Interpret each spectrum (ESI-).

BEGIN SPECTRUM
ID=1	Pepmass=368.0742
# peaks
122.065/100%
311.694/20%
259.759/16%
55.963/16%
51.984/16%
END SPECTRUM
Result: Reads as inorganic or metal-containing ion. Confidence 0.65. RT 9.4 min. CE 77.

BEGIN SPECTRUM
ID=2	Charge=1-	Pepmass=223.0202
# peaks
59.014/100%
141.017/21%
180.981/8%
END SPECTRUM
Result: Reads as salt cluster ion (C6H9O6Na2-). Confidence 0.97. RT 9.4 min. CE 77.

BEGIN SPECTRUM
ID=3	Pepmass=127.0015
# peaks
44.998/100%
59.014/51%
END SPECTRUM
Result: Reads as salt cluster ion (C3H4O4Na-). This scan alone may not settle the call. Confidence 0.95. RT 9.4 min. CE 77.

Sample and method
Species: Escherichia coli
Instrument: Thermo Orbitrap Exploris 240
Material: bacterial cell pellet
Treatment: untreated growth control
Strain: clinical isolate
Time: 0 h
Data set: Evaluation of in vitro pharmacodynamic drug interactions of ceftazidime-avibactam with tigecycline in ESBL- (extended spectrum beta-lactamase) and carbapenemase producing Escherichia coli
